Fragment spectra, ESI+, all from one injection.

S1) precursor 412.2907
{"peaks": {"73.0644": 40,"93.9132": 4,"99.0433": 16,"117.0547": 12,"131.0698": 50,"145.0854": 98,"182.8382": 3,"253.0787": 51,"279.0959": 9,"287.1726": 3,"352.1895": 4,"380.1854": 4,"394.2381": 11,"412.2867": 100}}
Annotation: Likely formula C19H38O8 ([M+NH4]+, ion C19H42NO8+). This scan alone may not settle the call. Estimated probability 0.78. Retention 7.0 min.
Peak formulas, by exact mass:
73.0644 C4H9O+
99.0433 C5H7O2+
117.0547 C5H9O3+
131.0698 C6H11O3+
145.0854 C7H13O3+
412.2867 precursor

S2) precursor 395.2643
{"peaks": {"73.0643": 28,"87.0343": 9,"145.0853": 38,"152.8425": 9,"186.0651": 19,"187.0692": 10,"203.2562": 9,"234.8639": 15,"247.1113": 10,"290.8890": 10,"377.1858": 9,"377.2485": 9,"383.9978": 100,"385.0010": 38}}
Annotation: Best ion formula, uncertain: C19H39O8+. This ion alone may not settle the call. Retention 7.0 min.

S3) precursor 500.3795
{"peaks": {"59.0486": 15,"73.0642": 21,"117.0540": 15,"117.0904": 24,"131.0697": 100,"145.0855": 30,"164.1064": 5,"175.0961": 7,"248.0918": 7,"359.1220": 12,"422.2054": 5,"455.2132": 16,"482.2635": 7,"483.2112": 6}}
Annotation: [M+NH4]+ of C24H50O9, probably PPG (8), CC(O)COC(C)COC(C)COC(C)COC(C)COC(C)COC(C)COC(C)CO. Class: Organooxygen compounds. Estimated probability 0.72. Retention 7.1 min.
Ranked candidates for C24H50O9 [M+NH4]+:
PPG (8), CC(O)COC(C)COC(C)COC(C)COC(C)COC(C)COC(C)COC(C)CO, p=0.72
CC(O)COCC(C)OC(C)(C)OC(C)COCC(C)OC(C)(C)OC(C)COCC(C)O, p=0.05
something else, p=0.23
Peak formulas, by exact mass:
59.0486 C3H7O+
73.0642 C4H9O+
117.0540 C5H9O3+
117.0904 C6H13O2+
131.0697 C6H11O3+
145.0855 C7H13O3+
164.1064 C10H14NO+
175.0961 C8H15O4+

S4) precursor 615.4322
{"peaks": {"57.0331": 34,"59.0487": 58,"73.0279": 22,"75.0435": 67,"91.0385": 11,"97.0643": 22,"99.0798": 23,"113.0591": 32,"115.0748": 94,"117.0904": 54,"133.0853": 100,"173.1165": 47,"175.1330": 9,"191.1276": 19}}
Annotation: [M+H]+ of C30H62O12; a weak lead is CC(O)COC(C)COC(C)COC(COCC(C)OCC(C)OC(C)CO)COCC(C)OCC(C)OC(C)CO or something close to it. Estimated probability 0.52. Retention 7.0 min.
Ranked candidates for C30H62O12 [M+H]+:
CC(O)COC(C)COC(C)COCC(COCC(C)OCC(C)OCC(C)O)OCC(C)OCC(C)OCC(C)O, p=0.07
CC(CO)OCC(C)OCC(C)OCC(C)OCC(C)OCC(C)OCC(C)OCC(C)OCC(C)OCC(O)CO (in silico), p=0.05
COCCOCC(O)COC(C)COC(C)COC(C)COC(C)COC(C)COC(C)COC(C)COC(C)CO, p=0.04
CC(O)COC(C)COC(C)COC(COCC(C)OCC(C)OC(C)CO)COCC(C)OCC(C)OC(C)CO, p=0.03
something else, p=0.81
Peak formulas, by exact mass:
57.0331 C3H5O+
59.0487 C3H7O+
73.0279 C3H5O2+
75.0435 C3H7O2+
91.0385 C3H7O3+
97.0643 C6H9O+
99.0798 C6H11O+
113.0591 C6H9O2+
115.0748 C6H11O2+
117.0904 C6H13O2+
133.0853 C6H13O3+
173.1165 C9H17O3+
175.1330 C9H19O3+
191.1276 C9H19O4+

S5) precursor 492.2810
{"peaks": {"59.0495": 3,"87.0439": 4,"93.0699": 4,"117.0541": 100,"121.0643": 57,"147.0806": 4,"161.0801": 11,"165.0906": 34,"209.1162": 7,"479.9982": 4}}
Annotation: [M+NH4]+ of C23H38O10; best candidate, uncertain: COC(=O)COCCOCCOCCOCCOCCOCCOCCOc1ccccc1. Class: Phenol ethers. Estimated probability 0.64. Retention 7.1 min.
Ranked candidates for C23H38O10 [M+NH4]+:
COC(=O)COCCOCCOCCOCCOCCOCCOCCOc1ccccc1, p=0.64
O=C(O)CCOCCOCCOCCOCCOCCOCCOCCOc1ccccc1, p=0.04
something else, p=0.32
Peak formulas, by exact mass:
93.0699 C7H9+
117.0541 C5H9O3+
121.0643 C8H9O+
147.0806 C10H11O+
161.0801 C7H13O4+
165.0906 C10H13O2+
209.1162 C12H17O3+

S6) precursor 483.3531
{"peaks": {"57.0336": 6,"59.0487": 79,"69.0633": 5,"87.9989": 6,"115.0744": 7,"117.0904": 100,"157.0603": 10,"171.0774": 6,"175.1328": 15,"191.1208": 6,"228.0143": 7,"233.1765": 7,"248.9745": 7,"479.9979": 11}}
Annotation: [M+H]+ of C24H50O9, probably PPG (8), CC(O)COC(C)COC(C)COC(C)COC(C)COC(C)COC(C)COC(C)CO. Class: Organooxygen compounds. Estimated probability 0.82. Retention 7.1 min.
Ranked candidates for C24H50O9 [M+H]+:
PPG (8), CC(O)COC(C)COC(C)COC(C)COC(C)COC(C)COC(C)COC(C)CO, p=0.82
something else, p=0.18
Peak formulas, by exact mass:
57.0336 C3H5O+
59.0487 C3H7O+
115.0744 C6H11O2+
117.0904 C6H13O2+
175.1328 C9H19O3+

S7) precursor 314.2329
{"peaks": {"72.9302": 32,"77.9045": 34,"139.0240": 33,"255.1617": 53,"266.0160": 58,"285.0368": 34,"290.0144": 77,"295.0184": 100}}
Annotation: Ion formula C17H32NO4+; adduct and structure open. This scan alone may not settle the call. Retention 7.1 min.

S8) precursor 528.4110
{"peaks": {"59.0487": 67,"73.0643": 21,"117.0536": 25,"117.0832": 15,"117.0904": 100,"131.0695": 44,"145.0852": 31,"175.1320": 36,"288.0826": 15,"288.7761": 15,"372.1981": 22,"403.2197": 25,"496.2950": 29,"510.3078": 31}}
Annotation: Likely formula C26H54O9 ([M+NH4]+, ion C26H58NO9+). Class: Organooxygen compounds. This scan alone may not settle the call. Estimated probability 0.89. Retention 7.1 min.
Ranked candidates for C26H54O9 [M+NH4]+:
CCOC(C)COC(C)COC(C)COC(C)COC(C)COC(C)COC(C)COC(C)CO, p=0.29
CCOCC(C)OCC(C)OCC(C)OCC(C)OCC(C)OCC(C)OCC(C)OCC(C)O, p=0.15
something else, p=0.56
Peak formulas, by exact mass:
59.0487 C3H7O+
73.0643 C4H9O+
117.0536 C5H9O3+
117.0904 C6H13O2+
131.0695 C6H11O3+
145.0852 C7H13O3+
175.1320 C9H19O3+

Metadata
Source given for the study: environmental samples
Mass spectrometer: LTQ Orbitrap Elite
Study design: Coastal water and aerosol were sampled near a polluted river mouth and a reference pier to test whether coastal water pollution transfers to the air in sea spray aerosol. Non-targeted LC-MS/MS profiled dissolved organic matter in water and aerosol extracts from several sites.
Run details: latitude and longitude as deposited: 32.55 N, 117.08 W; material: seawater or river water; setting: river water (Tijuana River); method: LC-MS/MS positive mode, LTQ Orbitrap Elite; extract: PPL solid-phase extraction; site: Tijuana River
Dataset: IB2020 Ocean-Air transport Non-targted MS/MS pos mode (partial)
MassIVE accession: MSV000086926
